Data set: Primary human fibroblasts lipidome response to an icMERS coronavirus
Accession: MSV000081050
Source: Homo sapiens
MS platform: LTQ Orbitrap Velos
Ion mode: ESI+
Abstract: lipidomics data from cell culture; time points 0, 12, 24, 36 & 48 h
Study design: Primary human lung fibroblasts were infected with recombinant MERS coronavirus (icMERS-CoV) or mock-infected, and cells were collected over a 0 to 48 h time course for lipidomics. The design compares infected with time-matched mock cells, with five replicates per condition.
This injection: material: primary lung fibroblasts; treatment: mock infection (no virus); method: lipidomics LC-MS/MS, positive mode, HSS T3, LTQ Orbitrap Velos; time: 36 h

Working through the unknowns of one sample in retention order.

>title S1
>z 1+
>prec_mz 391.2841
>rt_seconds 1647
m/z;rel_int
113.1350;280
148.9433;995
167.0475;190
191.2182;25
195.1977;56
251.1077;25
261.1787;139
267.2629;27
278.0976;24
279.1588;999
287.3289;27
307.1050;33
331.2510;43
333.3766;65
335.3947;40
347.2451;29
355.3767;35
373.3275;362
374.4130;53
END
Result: Tentative composition C24H39O4+. Much of the strong signal is not assigned to this ion.

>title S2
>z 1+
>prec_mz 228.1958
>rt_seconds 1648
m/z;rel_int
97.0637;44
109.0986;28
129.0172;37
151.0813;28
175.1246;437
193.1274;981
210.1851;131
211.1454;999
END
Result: Tentative composition C13H26NO2+. This scan alone may not settle the call. Much of the strong signal is not assigned to this ion.

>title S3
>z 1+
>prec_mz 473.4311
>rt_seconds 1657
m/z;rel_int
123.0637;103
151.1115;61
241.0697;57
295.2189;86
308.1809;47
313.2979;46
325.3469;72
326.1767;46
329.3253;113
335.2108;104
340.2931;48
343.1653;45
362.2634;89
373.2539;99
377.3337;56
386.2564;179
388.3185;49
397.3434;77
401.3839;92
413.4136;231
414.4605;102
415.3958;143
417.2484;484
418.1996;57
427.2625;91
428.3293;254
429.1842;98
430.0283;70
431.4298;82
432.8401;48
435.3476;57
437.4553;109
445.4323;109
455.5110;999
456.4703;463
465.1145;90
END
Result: Mass differences fit HCl to 437.4553. By mass alone: 151.1115 C10H15O+. No formula scored well. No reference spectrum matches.

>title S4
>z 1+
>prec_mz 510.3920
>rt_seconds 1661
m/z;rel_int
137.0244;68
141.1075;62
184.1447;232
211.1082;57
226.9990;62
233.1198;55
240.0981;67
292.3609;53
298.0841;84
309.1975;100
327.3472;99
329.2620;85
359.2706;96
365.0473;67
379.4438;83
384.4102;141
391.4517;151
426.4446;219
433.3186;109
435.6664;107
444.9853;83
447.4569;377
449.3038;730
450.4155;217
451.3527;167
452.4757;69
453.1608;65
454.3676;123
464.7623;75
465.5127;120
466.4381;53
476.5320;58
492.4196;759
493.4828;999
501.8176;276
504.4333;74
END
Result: The ion is C26H57NO6P+. This scan alone may not settle the call. Much of the strong signal is not assigned to this ion.

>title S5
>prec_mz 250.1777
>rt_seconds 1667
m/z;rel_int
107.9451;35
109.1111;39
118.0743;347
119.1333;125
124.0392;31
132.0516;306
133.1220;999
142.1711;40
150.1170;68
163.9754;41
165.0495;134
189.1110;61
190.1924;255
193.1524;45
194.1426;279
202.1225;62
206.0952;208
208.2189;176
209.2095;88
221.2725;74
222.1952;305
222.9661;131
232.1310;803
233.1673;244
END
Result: The ion is C13H25NNaO2+. Another ion of the same compound would help confirm this. Much of the strong signal is not assigned to this ion.

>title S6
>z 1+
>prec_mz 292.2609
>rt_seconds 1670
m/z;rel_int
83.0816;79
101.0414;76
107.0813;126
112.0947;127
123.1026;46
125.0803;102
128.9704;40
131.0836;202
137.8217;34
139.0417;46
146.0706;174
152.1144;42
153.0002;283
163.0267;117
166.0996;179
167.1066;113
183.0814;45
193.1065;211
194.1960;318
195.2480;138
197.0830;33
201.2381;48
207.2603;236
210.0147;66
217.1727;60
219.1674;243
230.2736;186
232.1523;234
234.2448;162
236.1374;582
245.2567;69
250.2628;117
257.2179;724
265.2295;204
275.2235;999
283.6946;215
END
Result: By mass alone: 107.0813 C3H11N2O2+. No formula scored well. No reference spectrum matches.

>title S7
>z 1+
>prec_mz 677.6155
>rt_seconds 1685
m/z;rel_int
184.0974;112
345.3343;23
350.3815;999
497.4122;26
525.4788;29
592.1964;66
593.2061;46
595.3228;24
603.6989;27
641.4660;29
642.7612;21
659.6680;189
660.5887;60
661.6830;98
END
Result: Tentative composition C40H82N2NaO4+. Another ion of the same compound would help confirm this.

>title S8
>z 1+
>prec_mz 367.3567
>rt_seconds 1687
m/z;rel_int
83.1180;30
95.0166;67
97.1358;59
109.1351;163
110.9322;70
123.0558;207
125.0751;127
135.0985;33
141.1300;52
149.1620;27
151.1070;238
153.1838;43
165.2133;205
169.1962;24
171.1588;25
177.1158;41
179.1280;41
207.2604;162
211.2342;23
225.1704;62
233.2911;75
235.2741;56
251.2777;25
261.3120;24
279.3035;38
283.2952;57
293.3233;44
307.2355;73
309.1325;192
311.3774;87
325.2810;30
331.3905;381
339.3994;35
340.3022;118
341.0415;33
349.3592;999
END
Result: Tentative composition C24H47O2+. Much of the strong signal is not assigned to this ion.

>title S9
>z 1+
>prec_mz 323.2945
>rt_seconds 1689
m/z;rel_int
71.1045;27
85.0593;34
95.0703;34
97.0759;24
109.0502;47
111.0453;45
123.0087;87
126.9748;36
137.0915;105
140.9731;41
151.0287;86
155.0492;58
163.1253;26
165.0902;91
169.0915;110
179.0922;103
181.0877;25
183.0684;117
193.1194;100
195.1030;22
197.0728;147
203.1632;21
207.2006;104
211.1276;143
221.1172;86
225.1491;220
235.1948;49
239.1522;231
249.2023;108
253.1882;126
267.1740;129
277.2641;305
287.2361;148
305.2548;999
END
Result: The ion is C21H39O2+. This scan alone may not settle the call. Much of the strong signal is not assigned to this ion.

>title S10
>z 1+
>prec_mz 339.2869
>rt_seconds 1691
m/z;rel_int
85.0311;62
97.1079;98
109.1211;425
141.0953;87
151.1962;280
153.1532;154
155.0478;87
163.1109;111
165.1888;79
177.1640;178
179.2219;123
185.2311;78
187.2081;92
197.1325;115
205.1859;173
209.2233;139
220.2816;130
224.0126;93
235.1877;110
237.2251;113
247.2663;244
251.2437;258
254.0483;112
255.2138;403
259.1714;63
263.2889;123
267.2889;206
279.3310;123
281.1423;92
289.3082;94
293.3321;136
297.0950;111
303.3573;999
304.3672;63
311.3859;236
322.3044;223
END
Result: The ion is C19H40NaO3+. Another ion of the same compound would help confirm this.

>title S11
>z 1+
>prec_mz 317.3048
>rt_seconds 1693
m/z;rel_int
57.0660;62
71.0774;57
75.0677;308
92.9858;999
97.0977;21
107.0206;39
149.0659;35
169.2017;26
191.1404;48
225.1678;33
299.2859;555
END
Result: The ion is C19H41O3+. This scan alone may not settle the call. Much of the strong signal is not assigned to this ion.

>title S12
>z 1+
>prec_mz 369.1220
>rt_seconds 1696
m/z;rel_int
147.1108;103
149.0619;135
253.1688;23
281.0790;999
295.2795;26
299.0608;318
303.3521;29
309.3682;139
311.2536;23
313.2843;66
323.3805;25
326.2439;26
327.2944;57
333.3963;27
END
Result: Likely siloxane background ion. This scan alone may not settle the call. (p = 0.93)

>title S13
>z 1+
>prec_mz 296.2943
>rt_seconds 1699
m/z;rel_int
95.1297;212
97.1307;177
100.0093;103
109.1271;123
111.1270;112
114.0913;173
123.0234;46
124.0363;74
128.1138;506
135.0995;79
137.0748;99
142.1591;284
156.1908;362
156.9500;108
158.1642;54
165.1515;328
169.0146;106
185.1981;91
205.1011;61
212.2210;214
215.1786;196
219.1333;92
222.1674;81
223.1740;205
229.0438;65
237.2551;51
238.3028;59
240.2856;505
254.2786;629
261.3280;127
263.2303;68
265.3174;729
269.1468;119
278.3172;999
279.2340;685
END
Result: Tentative composition C19H38NO+. This scan alone may not settle the call. Much of the strong signal is not assigned to this ion.

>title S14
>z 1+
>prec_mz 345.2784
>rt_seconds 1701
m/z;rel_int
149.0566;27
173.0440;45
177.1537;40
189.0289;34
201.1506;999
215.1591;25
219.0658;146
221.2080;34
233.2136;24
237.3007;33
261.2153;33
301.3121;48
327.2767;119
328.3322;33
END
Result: The ion is C23H37O2+. This scan alone may not settle the call. Much of the strong signal is not assigned to this ion.

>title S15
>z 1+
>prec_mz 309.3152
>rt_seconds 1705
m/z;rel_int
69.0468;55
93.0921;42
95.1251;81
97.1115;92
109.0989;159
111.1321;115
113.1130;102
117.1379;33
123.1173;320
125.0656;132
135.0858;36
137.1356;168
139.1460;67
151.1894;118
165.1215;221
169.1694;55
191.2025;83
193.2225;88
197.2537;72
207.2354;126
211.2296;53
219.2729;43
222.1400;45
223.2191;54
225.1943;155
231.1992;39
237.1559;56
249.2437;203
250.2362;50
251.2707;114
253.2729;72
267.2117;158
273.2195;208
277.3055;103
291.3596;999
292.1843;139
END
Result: The ion is C21H41O+. This scan alone may not settle the call. Much of the strong signal is not assigned to this ion.
